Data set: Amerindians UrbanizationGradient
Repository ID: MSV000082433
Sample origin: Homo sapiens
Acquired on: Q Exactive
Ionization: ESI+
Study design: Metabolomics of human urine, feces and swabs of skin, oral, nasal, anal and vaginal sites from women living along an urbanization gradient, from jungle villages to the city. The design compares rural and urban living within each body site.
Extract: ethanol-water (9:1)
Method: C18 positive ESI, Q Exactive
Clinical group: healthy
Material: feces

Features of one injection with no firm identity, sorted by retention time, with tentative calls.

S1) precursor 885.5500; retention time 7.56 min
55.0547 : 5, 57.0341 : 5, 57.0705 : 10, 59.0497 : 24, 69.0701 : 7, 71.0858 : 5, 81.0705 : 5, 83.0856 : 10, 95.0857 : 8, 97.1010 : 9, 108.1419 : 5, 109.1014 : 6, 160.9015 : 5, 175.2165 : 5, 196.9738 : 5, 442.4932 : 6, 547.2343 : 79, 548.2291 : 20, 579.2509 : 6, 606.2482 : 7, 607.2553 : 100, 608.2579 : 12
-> Ion formula probably C45H83NaO13P+.

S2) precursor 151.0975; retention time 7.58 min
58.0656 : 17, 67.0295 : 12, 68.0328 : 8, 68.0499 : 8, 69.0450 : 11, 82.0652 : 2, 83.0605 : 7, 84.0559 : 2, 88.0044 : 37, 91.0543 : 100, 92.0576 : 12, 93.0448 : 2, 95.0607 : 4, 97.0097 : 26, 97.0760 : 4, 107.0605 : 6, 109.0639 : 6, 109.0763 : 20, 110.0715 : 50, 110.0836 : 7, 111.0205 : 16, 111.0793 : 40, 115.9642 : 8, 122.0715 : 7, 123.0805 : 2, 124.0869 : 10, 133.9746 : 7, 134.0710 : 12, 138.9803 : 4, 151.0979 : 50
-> Composition C7H11N4+; not identified further. This ion alone may not settle the call.

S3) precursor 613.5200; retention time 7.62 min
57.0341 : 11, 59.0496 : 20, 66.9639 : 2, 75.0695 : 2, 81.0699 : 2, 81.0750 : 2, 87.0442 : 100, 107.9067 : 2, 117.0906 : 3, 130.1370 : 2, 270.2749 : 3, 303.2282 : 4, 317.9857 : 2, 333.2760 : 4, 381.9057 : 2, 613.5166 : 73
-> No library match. Formula: undetermined. Low-mass fragments fit 87.0442 C4H7O2+, 59.0496 C3H7O+, 57.0341 C3H5O+.

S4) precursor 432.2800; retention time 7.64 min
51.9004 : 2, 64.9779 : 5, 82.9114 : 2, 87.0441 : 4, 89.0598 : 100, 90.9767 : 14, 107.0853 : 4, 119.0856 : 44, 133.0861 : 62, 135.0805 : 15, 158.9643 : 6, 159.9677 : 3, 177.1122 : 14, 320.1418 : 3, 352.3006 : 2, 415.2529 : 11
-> Tentatively Nonaethylene glycol, OCCOCCOCCOCCOCCOCCOCCOCCOCCO (C18H38O10, [M+NH4]+). Class: Organooxygen compounds. (p = 0.65).
Candidates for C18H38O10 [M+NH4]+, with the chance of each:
Nonaethylene glycol, OCCOCCOCCOCCOCCOCCOCCOCCOCCO 0.65
other 0.35
Peaks:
87.0441 C4H7O2+
89.0598 C4H9O2+
119.0856 C9H11+
133.0861 C6H13O3+
135.0805 C9H11O+
177.1122 C8H17O4+
415.2529 C18H39O10+ (loss of NH3)

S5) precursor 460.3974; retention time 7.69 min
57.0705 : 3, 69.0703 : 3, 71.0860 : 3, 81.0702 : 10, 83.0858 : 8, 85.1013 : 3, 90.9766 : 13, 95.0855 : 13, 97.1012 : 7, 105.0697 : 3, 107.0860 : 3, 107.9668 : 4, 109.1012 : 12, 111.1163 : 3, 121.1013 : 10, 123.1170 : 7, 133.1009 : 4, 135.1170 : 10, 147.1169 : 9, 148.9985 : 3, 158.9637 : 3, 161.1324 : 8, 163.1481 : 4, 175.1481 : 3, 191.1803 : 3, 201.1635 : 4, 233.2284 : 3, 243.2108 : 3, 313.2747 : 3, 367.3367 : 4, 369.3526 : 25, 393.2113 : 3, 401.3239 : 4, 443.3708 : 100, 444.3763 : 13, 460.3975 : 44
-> Ion formula probably C30H54NS+. (p = 0.81).
Peaks:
81.0702 C6H9+
83.0858 C6H11+
95.0855 C7H11+
97.1012 C7H13+
109.1012 C8H13+
123.1170 C9H15+
133.1009 C10H13+
135.1170 C10H15+
147.1169 C11H15+
161.1324 C12H17+
163.1481 C12H19+
401.3239 C27H45S+ (loss of C3H9N)
443.3708 C30H51S+ (loss of NH3)
460.3975 C30H54NS+ precursor

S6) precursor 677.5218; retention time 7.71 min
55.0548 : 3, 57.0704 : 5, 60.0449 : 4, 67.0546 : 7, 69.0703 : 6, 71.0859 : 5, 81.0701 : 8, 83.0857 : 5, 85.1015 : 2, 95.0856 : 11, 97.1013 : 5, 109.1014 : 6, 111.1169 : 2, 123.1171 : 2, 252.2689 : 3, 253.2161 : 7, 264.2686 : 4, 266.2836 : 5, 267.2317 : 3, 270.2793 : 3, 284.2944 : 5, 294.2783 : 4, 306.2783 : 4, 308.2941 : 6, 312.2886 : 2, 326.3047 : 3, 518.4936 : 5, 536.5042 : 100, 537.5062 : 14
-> Probably PE-Cer 34:1;O3, C36H73N2O7P, as [M+H]+. (p = 0.83).
Peaks:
57.0704 C4H9+
67.0546 C5H7+
69.0703 C5H9+
71.0859 C5H11+
81.0701 C6H9+
83.0857 C6H11+
95.0856 C7H11+
97.1013 C7H13+
109.1014 C8H13+
253.2161 C16H29O2+
264.2686 C18H34N+
266.2836 C18H36N+
284.2944 C18H38NO+
294.2783 C19H36NO+
306.2783 C20H36NO+
308.2941 C20H38NO+
518.4936 C34H64NO2+
536.5042 C34H66NO3+

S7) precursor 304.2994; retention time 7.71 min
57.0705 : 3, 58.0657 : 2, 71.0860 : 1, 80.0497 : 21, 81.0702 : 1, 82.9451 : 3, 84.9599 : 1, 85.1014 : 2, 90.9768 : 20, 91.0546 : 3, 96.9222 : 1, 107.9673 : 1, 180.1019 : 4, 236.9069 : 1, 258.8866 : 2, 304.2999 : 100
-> [M]+ of C21H38N; probably Cetylpyridinium, CCCCCCCCCCCCCCCC[n+]1ccccc1 or a near isomer. (p = 0.90).
Candidates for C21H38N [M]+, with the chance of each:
Cetylpyridinium, CCCCCCCCCCCCCCCC[n+]1ccccc1 0.90
other 0.10
Peaks:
57.0705 C4H9+
58.0657 C3H8N+
71.0860 C5H11+
80.0497 C5H6N+
81.0702 C6H9+
85.1014 C6H13+
91.0546 C7H7+
304.2999 C21H38N+ precursor

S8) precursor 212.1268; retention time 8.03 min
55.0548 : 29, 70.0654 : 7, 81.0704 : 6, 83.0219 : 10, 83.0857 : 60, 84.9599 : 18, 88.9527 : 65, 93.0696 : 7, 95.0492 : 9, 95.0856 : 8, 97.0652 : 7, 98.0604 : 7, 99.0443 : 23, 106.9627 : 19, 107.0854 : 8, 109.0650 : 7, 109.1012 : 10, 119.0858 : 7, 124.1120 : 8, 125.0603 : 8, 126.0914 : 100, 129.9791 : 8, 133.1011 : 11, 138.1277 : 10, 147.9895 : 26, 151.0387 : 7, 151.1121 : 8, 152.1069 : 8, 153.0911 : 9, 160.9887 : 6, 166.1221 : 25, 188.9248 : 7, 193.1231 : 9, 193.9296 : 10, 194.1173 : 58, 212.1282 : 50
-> Ion formula probably C11H18NO3+. (p = 0.81).
Peaks:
55.0548 C4H7+
70.0654 C4H8N+
81.0704 C6H9+
83.0857 C6H11+
93.0696 C7H9+
95.0492 C6H7O+
95.0856 C7H11+
97.0652 C6H9O+
98.0604 C5H8NO+
99.0443 C5H7O2+
107.0854 C8H11+
109.0650 C7H9O+
109.1012 C8H13+
119.0858 C9H11+ (loss of C2H7NO3)
124.1120 C8H14N+ (loss of C3H4O3)
125.0603 C7H9O2+ (loss of C4H9NO)
126.0914 C7H12NO+ (loss of C4H6O2)
133.1011 C10H13+ (loss of CH5NO3)
138.1277 C9H16N+ (loss of C2H2O3)
151.1121 C10H15O+ (loss of CH3NO2)
152.1069 C9H14NO+ (loss of C2H4O2)
153.0911 C9H13O2+ (loss of C2H5NO)
166.1221 C10H16NO+ (loss of CH2O2)
194.1173 C11H16NO2+ (loss of H2O)
212.1282 C11H18NO3+ precursor

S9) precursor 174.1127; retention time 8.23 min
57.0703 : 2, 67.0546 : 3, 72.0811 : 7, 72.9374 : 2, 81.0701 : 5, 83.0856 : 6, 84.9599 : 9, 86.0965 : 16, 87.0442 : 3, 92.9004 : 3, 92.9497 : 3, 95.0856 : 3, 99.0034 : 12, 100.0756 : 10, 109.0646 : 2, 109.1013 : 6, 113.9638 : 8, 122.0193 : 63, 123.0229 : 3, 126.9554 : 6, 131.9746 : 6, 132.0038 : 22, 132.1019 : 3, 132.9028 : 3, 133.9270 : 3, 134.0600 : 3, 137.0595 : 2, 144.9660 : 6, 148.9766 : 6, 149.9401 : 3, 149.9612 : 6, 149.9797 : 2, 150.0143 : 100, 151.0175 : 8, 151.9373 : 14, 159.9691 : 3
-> Likely formula C8H15NO3 ([M+H]+, ion C8H16NO3+). Some main peaks are unassigned, so the spectrum may be mixed.

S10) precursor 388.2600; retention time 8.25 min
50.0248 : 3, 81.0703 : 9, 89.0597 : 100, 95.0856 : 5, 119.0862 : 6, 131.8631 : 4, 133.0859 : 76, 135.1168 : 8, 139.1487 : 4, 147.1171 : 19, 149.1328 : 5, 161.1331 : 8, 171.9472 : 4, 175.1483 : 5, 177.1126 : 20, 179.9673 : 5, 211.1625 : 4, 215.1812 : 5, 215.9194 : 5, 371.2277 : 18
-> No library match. Candidate ion formulas, none certain: C20H39NO4P+ (81% of fragment height). Low-mass fragments fit 161.1331 C12H17+, 147.1171 C11H15+, 135.1168 C10H15+, 119.0862 C9H11+, 95.0856 C7H11+, 89.0597 C4H9O2+, 81.0703 C6H9+. Often a marker: 89.0597 (polyethylene glycol unit); isomers are possible.

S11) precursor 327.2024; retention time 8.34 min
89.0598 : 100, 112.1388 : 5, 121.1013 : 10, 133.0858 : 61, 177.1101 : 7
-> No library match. Candidate ion formulas, none certain: C15H27N4O4+ (91% of fragment height); C14H31O8+ (81% of fragment height). Low-mass fragments fit 89.0598 C4H9O2+. Often a marker: 89.0598 (polyethylene glycol unit); isomers are possible.

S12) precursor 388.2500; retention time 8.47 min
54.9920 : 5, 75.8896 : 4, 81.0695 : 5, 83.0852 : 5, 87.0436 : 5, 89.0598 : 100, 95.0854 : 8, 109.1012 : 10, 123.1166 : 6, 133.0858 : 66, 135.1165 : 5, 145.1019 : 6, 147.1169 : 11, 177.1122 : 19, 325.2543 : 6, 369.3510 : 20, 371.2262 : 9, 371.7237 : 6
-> [M+NH4]+ of C16H34O9; probably Octaethylene glycol, OCCOCCOCCOCCOCCOCCOCCOCCO or a near isomer. (p = 0.86).
Candidates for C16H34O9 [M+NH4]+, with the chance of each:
Octaethylene glycol, OCCOCCOCCOCCOCCOCCOCCOCCO 0.42
other 0.58
Peaks:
81.0695 C6H9+
83.0852 C6H11+
87.0436 C4H7O2+
89.0598 C4H9O2+
95.0854 C7H11+
109.1012 C8H13+
123.1166 C9H15+
133.0858 C6H13O3+
135.1165 C10H15+
145.1019 C11H13+
147.1169 C11H15+
177.1122 C8H17O4+
371.2262 C16H35O9+ (loss of NH3)

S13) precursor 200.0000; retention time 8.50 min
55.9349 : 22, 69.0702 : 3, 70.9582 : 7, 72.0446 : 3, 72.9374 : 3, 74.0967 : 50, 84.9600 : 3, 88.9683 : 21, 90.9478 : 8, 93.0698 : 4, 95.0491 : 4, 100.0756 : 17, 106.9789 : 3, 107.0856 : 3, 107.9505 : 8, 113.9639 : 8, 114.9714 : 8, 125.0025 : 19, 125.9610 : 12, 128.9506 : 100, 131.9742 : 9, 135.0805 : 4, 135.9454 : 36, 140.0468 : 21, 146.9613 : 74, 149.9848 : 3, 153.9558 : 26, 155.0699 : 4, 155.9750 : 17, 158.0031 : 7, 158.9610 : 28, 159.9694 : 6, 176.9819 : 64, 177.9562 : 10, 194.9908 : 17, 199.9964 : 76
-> Reads as inorganic or metal-containing ion. (p = 0.80)

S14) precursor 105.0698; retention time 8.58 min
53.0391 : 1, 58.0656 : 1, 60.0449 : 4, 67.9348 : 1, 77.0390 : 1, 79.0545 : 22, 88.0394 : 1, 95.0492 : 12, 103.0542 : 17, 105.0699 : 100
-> Composition C8H9+; not identified further.

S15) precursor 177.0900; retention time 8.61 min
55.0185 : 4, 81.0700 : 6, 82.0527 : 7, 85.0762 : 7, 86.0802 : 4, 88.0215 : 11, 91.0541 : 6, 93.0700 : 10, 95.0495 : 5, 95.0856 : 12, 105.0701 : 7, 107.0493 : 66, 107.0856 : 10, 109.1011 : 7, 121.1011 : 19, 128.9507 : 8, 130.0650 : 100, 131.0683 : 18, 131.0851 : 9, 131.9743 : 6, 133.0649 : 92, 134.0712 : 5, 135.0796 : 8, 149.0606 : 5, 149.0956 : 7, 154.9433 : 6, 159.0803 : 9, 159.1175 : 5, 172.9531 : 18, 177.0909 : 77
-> Ion formula probably C11H13O2+. (p = 0.53).
Peaks:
81.0700 C6H9+ (loss of C5H4O2)
91.0541 C7H7+ (loss of C4H6O2)
93.0700 C7H9+ (loss of C4H4O2)
95.0495 C6H7O+ (loss of C5H6O)
95.0856 C7H11+ (loss of C4H2O2)
105.0701 C8H9+ (loss of C3H4O2)
107.0493 C7H7O+ (loss of C4H6O)
107.0856 C8H11+ (loss of C3H2O2)
131.0851 C10H11+ (loss of CH2O2)
133.0649 C9H9O+ (loss of C2H4O)
135.0796 C9H11O+ (loss of C2H2O)
149.0606 C9H9O2+ (loss of C2H4)
149.0956 C10H13O+ (loss of CO)
159.0803 C11H11O+ (loss of H2O)
177.0909 C11H13O2+ precursor

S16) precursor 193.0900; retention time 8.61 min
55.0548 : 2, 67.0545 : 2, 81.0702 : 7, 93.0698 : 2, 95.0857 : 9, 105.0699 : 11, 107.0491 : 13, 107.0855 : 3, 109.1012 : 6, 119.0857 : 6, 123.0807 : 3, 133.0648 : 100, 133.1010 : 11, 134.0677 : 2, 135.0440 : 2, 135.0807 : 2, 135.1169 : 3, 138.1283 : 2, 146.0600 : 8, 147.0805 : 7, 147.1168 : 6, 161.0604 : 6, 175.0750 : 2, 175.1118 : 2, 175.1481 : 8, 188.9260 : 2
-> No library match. Formula: undetermined. Low-mass fragments fit 147.1168 C11H15+, 133.1010 C10H13+.

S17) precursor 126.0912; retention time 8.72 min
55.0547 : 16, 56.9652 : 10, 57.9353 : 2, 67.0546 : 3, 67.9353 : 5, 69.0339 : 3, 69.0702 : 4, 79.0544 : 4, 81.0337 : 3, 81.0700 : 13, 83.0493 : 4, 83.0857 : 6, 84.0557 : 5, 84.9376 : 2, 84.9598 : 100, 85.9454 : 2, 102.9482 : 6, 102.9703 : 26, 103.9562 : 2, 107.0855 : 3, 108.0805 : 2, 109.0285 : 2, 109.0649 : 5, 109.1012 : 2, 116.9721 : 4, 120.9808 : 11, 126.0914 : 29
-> Composition C7H12NO+; not identified further. A better scan would help confirm this. Some main peaks are unassigned, so the spectrum may be mixed.
